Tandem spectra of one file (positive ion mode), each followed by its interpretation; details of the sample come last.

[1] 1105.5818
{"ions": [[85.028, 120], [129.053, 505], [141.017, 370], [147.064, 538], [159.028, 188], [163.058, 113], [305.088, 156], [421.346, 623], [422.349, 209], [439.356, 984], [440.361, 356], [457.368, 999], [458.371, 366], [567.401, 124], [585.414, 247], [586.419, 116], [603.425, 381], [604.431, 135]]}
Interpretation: Peaks explained: 439.356 C30H47O2+, 421.346 C30H45O+, 147.064 C6H11O4+, 129.053 C6H9O3+. Ion formula C54H89O23+; adduct and structure open. (p = 0.99). Eluted at 282 s.

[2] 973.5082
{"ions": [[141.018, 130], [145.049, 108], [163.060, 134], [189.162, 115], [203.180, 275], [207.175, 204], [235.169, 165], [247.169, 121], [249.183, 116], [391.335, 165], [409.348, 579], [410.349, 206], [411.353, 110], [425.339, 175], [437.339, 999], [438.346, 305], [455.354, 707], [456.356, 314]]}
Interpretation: Low-mass fragments fit 145.049 C6H9O4+, 141.018 C6H5O4+. Eluted at 309 s.

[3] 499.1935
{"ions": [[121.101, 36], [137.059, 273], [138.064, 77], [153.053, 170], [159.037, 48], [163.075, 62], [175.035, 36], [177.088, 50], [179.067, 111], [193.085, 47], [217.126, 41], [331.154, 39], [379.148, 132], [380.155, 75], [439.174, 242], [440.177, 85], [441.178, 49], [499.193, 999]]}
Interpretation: Assigned ions: 439.174 C25H27O7+, 179.067 C8H12NaO3+, 153.053 C8H9O3+, 137.059 C8H9O2+. [M+Na]+ of C25H32O9; best candidate, uncertain: COc1cc(CCC(CC(CCc2cc(O)c(O)c(OC)c2)OC(C)=O)OC(C)=O)ccc1O. (p = 0.55). Eluted at 331 s.
Chance of each structure for C25H32O9 [M+Na]+: 0.55 COc1cc(CCC(CC(CCc2cc(O)c(O)c(OC)c2)OC(C)=O)OC(C)=O)ccc1O; 0.45 something else

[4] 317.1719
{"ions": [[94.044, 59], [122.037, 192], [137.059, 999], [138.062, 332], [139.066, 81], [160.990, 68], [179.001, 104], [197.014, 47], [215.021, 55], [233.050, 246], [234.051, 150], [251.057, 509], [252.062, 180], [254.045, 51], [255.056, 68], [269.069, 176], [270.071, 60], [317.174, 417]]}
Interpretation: Reads as calcium adduct ion (CaC11H30N2O4Na+). (p = 0.52). Eluted at 344 s.

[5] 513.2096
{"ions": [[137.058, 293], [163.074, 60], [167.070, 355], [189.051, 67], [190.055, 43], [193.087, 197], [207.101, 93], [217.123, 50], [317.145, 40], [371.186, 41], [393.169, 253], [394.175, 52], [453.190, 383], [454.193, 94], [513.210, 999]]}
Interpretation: Ion formula C26H34NaO9+; adduct and structure open. (p = 0.99). Eluted at 354 s.

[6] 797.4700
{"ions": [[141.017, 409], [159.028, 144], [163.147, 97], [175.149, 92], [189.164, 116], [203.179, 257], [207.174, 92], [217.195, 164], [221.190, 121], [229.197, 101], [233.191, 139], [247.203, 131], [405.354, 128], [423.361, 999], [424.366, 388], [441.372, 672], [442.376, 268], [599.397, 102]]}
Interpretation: Tentatively Soyasaponin III, CC1(C)CC(O)C2(C)CCC3(C)C(=CCC4C5(C)CCC(OC6OC(C(=O)O)C(O)C(O)C6OC6OC(CO)C(O)C(O)C6O)C(C)(CO)C5CCC43C)C2C1 or a related isomer (C42H68O14, [M+H]+). (p = 0.69). Eluted at 355 s.
Chance of each structure for C42H68O14 [M+H]+: 0.69 Soyasaponin III, CC1(C)CC(O)C2(C)CCC3(C)C(=CCC4C5(C)CCC(OC6OC(C(=O)O)C(O)C(O)C6OC6OC(CO)C(O)C(O)C6O)C(C)(CO)C5CCC43C)C2C1; 0.07 CC1(C)CC2C3=CCC4C5(C)CCC(OC6OC(C(=O)O)C(O)C(O)C6OC6OC(CO)C(O)C(O)C6O)C(C)(CO)C5CCC4(C)C3(C)CCC2(C)CC1O; 0.24 something else

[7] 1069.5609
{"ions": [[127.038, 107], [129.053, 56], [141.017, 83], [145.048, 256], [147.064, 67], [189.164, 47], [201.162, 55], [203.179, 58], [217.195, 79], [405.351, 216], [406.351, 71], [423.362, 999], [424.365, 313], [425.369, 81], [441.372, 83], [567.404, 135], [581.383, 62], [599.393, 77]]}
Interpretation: [M+H]+ of C54H84O21; probably Soyasaponin bg, CC1=C(O)C(=O)CC(OC2CC(C)(C)CC3C4=CCC5C6(C)CCC(OC7OC(C(=O)O)C(O)C(O)C7OC7OC(CO)C(O)C(O)C7OC7OC(C)C(O)C(O)C7O)C(C)(CO)C6CCC5(C)C4(C)CCC23C)O1 or a near isomer. (p = 0.72). Eluted at 365 s.
Chance of each structure for C54H84O21 [M+H]+: 0.72 Soyasaponin bg, CC1=C(O)C(=O)CC(OC2CC(C)(C)CC3C4=CCC5C6(C)CCC(OC7OC(C(=O)O)C(O)C(O)C7OC7OC(CO)C(O)C(O)C7OC7OC(C)C(O)C(O)C7O)C(C)(CO)C6CCC5(C)C4(C)CCC23C)O1; 0.28 something else

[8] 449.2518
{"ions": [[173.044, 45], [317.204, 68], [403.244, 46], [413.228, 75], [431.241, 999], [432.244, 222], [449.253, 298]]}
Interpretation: Precursor loses H2O to 431.241. Tentative composition C25H37O7+. (p = 0.77). Eluted at 376 s.

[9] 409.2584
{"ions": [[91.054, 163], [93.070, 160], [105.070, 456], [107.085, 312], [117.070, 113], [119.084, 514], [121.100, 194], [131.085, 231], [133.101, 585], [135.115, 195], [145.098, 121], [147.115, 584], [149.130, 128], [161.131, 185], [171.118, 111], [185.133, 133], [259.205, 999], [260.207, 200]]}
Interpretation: Assigned ions: 259.205 C18H27O+, 147.115 C11H15+, 133.101 C10H13+, 119.084 C9H11+, 107.085 C8H11+, 105.070 C8H9+. Tentative composition C23H37O6+. (p = 0.53). Eluted at 377 s.

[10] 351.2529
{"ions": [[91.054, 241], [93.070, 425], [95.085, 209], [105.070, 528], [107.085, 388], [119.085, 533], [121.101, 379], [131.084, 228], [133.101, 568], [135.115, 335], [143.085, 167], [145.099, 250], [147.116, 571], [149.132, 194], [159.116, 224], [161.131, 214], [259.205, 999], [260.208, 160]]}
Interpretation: Fragment formulas: 259.205 C18H27O+, 147.116 C11H15+. C21H35O4+; most likely C21H34O4 as [M+H]+. No structure assigned. (p = 0.92). Eluted at 378 s.

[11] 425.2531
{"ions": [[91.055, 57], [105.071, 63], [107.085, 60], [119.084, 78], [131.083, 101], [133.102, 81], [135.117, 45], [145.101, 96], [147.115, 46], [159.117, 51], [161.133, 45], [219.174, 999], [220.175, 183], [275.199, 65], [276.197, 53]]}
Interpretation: Peaks explained: 275.199 C18H27O2+, 219.174 C15H23O+, 145.101 C11H13+. Tentative composition C23H37O7+. (p = 0.83). Eluted at 385 s.

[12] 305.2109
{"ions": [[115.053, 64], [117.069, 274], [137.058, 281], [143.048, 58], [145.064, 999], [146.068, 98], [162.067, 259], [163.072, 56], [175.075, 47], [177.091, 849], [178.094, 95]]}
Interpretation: Main product ions: 177.091 C11H13O2+, 145.064 C10H9O+, 143.048 C10H7O+, 137.058 C8H9O2+, 117.069 C9H9+, 115.053 C9H7+. [M+H-H2O]+ of C19H30O4, probably 8-Gingerol, CCCCCCCC(O)CC(=O)CCc1ccc(O)c(OC)c1. (p = 0.73). Eluted at 393 s.
Chance of each structure for C19H30O4 [M+H-H2O]+: 0.73 8-Gingerol, CCCCCCCC(O)CC(=O)CCc1ccc(O)c(OC)c1; 0.27 something else

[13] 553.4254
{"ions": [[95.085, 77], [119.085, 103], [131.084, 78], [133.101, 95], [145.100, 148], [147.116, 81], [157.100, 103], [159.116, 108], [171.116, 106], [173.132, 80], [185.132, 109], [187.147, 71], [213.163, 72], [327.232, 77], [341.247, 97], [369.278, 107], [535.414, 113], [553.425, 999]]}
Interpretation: Precursor loses H2O to 535.414. Tentative composition C36H57O4+. (p = 0.69). Eluted at 402 s.

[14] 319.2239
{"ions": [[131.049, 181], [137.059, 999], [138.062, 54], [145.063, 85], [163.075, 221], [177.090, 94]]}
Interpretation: Fragment formulas: 177.090 C11H13O2+, 163.075 C10H11O2+, 137.059 C8H9O2+, 131.049 C9H7O+. C20H31O3+; most likely C20H30O3 as [M+H]+. No structure assigned. (p = 0.75). Eluted at 423 s.
Chance of each structure for C20H30O3 [M+H]+: 0.12 1-(4-hydroxy-3-methoxyphenyl)-11-methyldodec-9-en-3-one, COc1cc(CCC(=O)CCCCCC=CC(C)C)ccc1O; 0.06 1-(4-hydroxy-3-methoxyphenyl)-11-methyldodec-8-en-3-one, COc1cc(CCC(=O)CCCCC=CCC(C)C)ccc1O; 0.06 1-(4-hydroxy-3-methoxyphenyl)-10-methyldodec-8-en-3-one, CCC(C)C=CCCCCC(=O)CCc1ccc(O)c(OC)c1; 0.76 something else

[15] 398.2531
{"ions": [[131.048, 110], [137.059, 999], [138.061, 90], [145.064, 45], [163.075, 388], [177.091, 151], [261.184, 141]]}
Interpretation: Tentatively Diacetoxy-6-gingerdiol, CCCCCC(CC(CCc1ccc(O)c(OC)c1)OC(C)=O)OC(C)=O or a related isomer (C21H32O6, [M+NH4]+). (p = 0.65). Eluted at 423 s.
Chance of each structure for C21H32O6 [M+NH4]+: 0.65 Diacetoxy-6-gingerdiol, CCCCCC(CC(CCc1ccc(O)c(OC)c1)OC(C)=O)OC(C)=O; 0.35 something else

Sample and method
Source given for the study: food metagenome
MS platform: maXis
Extract: ethanol-water (19:1)
Method: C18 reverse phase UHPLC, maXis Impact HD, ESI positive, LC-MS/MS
Material: alfalfa hay
Food source: plant
Study: GFOP - Food - Italy - Italy plate1
